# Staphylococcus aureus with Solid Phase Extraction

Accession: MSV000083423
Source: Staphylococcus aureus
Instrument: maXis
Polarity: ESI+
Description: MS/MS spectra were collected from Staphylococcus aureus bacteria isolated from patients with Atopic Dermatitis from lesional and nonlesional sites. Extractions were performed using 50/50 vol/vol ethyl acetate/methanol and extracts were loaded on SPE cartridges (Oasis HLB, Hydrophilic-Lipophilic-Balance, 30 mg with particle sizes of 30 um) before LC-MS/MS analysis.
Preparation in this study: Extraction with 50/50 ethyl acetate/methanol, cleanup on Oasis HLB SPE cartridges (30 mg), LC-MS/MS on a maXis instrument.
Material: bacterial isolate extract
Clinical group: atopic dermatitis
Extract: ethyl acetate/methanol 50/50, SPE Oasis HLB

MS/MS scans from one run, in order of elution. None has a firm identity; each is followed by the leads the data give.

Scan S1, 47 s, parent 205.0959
{188.069, 100} (C11H10NO2+ loss of NH3)
{205.098, 30} (precursor)
{146.059, 10} (C9H8NO+ loss of C2H5NO)
{189.072, 9}
{199.143, 5}
{110.071, 5}
{190.084, 4}
{188.034, 4}
{146.082, 4}
{146.043, 4}
{128.840, 3}
Assignment: Likely Tryptophan, NC(Cc1c[nH]c2ccccc12)C(=O)O (C11H12N2O2, [M+H]+). Class: Indoles and derivatives. Estimated probability 0.76.
Structure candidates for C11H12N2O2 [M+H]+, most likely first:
Tryptophan, NC(Cc1c[nH]c2ccccc12)C(=O)O, p=76%
something else, p=24%

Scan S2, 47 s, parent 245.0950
{181.096, 100} (C9H13N2O2+ loss of CH4OS)
{245.093, 74} (precursor)
{182.094, 33}
{110.077, 21}
{180.080, 20}
{190.236, 3}
Assignment: [M+H]+ of C10H16N2O3S; a weak lead is Cyclo(L-Pro-OMet), C[S+]([O-])CCC1NC(=O)C2CCCN2C1=O or something close to it. Class: Carboxylic acids and derivatives. This scan alone may not settle the call. Estimated probability 0.57.
Structure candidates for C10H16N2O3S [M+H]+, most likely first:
Cyclo(L-Pro-OMet), C[S+]([O-])CCC1NC(=O)C2CCCN2C1=O, p=57%
something else, p=43%

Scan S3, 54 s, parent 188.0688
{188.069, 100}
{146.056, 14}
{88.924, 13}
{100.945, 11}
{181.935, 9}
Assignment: Ion formula C11H10NO2+; adduct and structure open. This scan alone may not settle the call.

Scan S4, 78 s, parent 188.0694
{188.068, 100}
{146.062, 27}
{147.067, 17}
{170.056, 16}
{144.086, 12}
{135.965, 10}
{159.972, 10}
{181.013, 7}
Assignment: Ion formula probably C11H10NO2+.

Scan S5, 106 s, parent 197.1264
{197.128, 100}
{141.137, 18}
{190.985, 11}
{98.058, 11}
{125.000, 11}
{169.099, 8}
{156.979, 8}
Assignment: Ion formula probably C10H17N2O2+. This scan alone may not settle the call.

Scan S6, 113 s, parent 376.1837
{261.121, 100} (C14H17N2O3+ loss of C5H9NO2)
{376.188, 85} (precursor)
{233.121, 55}
{279.136, 17}
{136.076, 15} (C8H10NO+)
{335.098, 12}
{333.171, 11}
{331.099, 10}
{262.082, 8} (C12H12N3O4+ loss of C7H14O)
{172.948, 8}
{262.127, 8}
{116.072, 8} (C5H10NO2+)
{351.065, 8}
{336.167, 6}
{358.211, 6}
{360.114, 4}
Assignment: [M+H]+ of C19H25N3O5; a weak lead is Pro-Tyr-Pro, O=C(NC(Cc1ccc(O)cc1)C(=O)N1CCCC1C(=O)O)C1CCCN1 or something close to it. This scan alone may not settle the call. Estimated probability 0.68.
Structure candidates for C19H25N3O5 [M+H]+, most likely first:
Pro-Tyr-Pro, O=C(NC(Cc1ccc(O)cc1)C(=O)N1CCCC1C(=O)O)C1CCCN1, p=68%
something else, p=32%

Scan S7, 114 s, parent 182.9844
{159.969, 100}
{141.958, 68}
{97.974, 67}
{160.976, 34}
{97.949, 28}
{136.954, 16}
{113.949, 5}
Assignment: Reads as inorganic or metal-containing ion. This scan alone may not settle the call. Estimated probability 0.78.

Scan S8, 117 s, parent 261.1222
{261.122, 100} (precursor)
{136.074, 20} (C8H10NO+ loss of C6H7NO2)
{155.082, 10} (C7H11N2O2+ loss of C7H6O)
{233.134, 4}
{107.049, 4} (C7H7O+ loss of C7H10N2O2)
{98.062, 4}
{225.991, 4}
{189.113, 4}
{156.084, 3}
{234.142, 3}
{233.107, 3}
{147.021, 3}
{188.105, 1} (C12H14NO+ loss of C2H3NO2)
Assignment: [M+H]+ of C14H16N2O3; probably cyclo(tyrosyl-prolyl), O=C1NC(Cc2ccc(O)cc2)C(=O)N2CCCC12 or a near isomer. Class: Carboxylic acids and derivatives. Estimated probability 0.81.
Structure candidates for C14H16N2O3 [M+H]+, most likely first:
cyclo(tyrosyl-prolyl), O=C1NC(Cc2ccc(O)cc2)C(=O)N2CCCC12, p=81%
something else, p=19%

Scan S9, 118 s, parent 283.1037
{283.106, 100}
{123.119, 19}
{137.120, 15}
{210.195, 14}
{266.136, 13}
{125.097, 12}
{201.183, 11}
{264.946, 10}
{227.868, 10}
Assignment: Ion formula C14H16N2NaO3+; adduct and structure open. This ion alone may not settle the call.

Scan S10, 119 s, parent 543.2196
{283.104, 100}
{284.107, 22}
{249.935, 16}
{244.135, 13} (C15H18NO2+)
{509.990, 13}
{95.011, 12} (C3H4NaO2+)
{388.107, 11} (C25H14N3O2+ loss of C3H18NNaO4)
{413.946, 11}
{285.893, 11}
{301.193, 11}
{411.924, 10}
{369.036, 10}
{285.109, 8}
{342.926, 8}
{259.005, 8}
{302.159, 8}
{164.924, 7}
{250.916, 7}
{474.943, 7}
{170.064, 6} (C4H12NO6+)
{309.074, 6}
{541.214, 5}
{312.964, 3}
Assignment: Ion formula C28H32N4NaO6+; adduct and structure open. This scan alone may not settle the call. Estimated probability 0.96.

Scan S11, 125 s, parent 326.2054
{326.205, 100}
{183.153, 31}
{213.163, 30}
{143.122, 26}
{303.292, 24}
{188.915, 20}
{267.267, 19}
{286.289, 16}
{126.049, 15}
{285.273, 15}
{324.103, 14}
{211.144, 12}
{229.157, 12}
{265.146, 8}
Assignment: Ion formula probably C16H28N3O4+. This scan alone may not settle the call. Some main peaks are unassigned, so the spectrum may be mixed.

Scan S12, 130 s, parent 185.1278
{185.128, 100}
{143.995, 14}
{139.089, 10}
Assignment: Ion formula probably C9H17N2O2+. This scan alone may not settle the call.

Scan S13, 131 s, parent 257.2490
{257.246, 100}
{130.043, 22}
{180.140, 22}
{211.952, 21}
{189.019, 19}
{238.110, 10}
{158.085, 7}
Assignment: Ion formula probably C16H33O2+. This scan alone may not settle the call.

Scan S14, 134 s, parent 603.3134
{603.312, 100} (precursor)
{244.128, 73} (C10H18N3O4+)
{245.135, 8}
{234.127, 6} (C17H16N+)
{314.178, 6}
{261.123, 6} (C14H17N2O3+)
{197.121, 6}
{371.094, 5}
{341.183, 5}
{581.757, 5}
{147.076, 4} (C5H11N2O3+)
{237.968, 4}
{457.253, 4}
{403.145, 4} (C20H23N2O7+)
{504.245, 4} (C24H34N5O7+ loss of C5H9NO)
{318.996, 4}
{198.145, 4}
{407.196, 4}
{407.229, 4}
{376.004, 4}
{285.087, 4}
{470.949, 3}
{340.227, 3} (C22H30NO2+)
{237.145, 2}
{339.218, 2}
{330.082, 1}
Assignment: [M+H]+ of C29H42N6O8; a weak lead is CC(C)C(N)C(=O)N1CCCC1C(=O)NC(Cc1ccc(O)cc1)C(=O)N1CCCC1C(=O)NC(CCC(N)=O)C(=O)O or something close to it. Class: Polypeptides. This scan alone may not settle the call. Estimated probability 0.61.
Structure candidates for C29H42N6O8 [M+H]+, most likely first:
CC(C)C(N)C(=O)N1CCCC1C(=O)NC(Cc1ccc(O)cc1)C(=O)N1CCCC1C(=O)NC(CCC(N)=O)C(=O)O, p=61%
something else, p=39%

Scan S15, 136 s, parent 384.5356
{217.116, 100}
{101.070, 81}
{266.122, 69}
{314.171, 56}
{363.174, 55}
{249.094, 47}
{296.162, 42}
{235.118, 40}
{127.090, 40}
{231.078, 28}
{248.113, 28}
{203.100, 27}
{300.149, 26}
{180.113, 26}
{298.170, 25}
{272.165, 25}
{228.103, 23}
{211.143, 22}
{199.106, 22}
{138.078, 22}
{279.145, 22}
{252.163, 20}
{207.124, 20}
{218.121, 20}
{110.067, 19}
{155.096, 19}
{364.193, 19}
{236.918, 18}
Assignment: Fragments with one fitting formula: 101.070 C4H9N2O+.

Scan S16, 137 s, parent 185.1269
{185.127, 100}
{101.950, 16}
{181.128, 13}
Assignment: Ion formula probably C9H17N2O2+. This scan alone may not settle the call.

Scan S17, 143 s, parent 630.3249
{630.323, 100} (precursor)
{244.127, 66}
{627.376, 17}
{628.380, 8}
{391.188, 8}
{337.198, 7}
{343.109, 6}
{240.135, 6}
{217.121, 6} (C14H17O2+)
{367.230, 6}
{583.007, 6}
{628.345, 6}
{441.169, 5}
{414.110, 5} (C17H16N7O6+)
{511.265, 5} (C26H35N6O5+ loss of C4H9NO3)
{245.125, 5}
{369.206, 5}
{250.071, 5}
{367.197, 5}
{227.095, 5}
{298.170, 5} (C9H24N5O6+)
{412.253, 5}
{264.207, 4} (C15H26N3O+)
{627.253, 4}
{387.193, 4}
{389.214, 4}
{411.273, 4}
{293.199, 4}
Assignment: Ion C30H44N7O8+, likely [M+H]+ of C30H43N7O8; structure open. This scan alone may not settle the call. Estimated probability 0.91.
Structure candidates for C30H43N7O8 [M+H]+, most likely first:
NCCCCC(NC(=O)C1CCC(=O)N1)C(=O)NC(Cc1ccccc1)C(=O)N1CCCC1C(=O)NC(CCC(N)=O)C(=O)O (in silico), p=20%
something else, p=80%

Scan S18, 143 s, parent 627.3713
{244.133, 100} (C15H18NO2+)
{627.369, 64} (precursor)
{369.196, 23}
{280.174, 16}
{197.131, 12} (C15H17+)
{251.140, 11}
{295.201, 11}
{346.054, 11}
{327.127, 10}
{529.219, 10}
{383.276, 9}
{170.046, 8}
{391.200, 8} (C19H27N4O5+)
{217.116, 8}
{241.126, 8}
{359.188, 8}
{304.154, 8}
{313.212, 8}
{413.250, 8}
{265.117, 7}
{314.179, 6}
{294.169, 5}
{529.299, 5}
{540.217, 4}
{147.068, 4}
{326.137, 4}
Assignment: Ion C29H51N6O9+, likely [M+H]+ of C29H50N6O9; structure open. This scan alone may not settle the call. Estimated probability 0.74.
Structure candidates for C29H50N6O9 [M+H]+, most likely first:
CCC(C)C(NC(=O)C1CCCN1C(=O)C(N)C(C)C)C(=O)NC(C(=O)N1CCCC1C(=O)NC(C(=O)O)C(C)O)C(C)O, p=14%
something else, p=86%

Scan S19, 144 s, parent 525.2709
{244.129, 100} (C10H18N3O4+)
{357.217, 11} (C21H29N2O3+ loss of C2H8N4O5)
{244.097, 10} (C14H14NO3+)
{264.127, 9} (C8H18N5O5+)
{476.239, 9}
{221.130, 8}
{379.176, 8}
{468.246, 7} (C21H34N5O7+ loss of C2H3NO)
{229.918, 7}
{369.157, 7}
{418.702, 7}
{445.035, 6}
{183.149, 6} (C10H19N2O+)
{480.261, 6}
{406.130, 5}
Assignment: Ion formula probably C23H37N6O8+. This scan alone may not settle the call. Estimated probability 0.70.
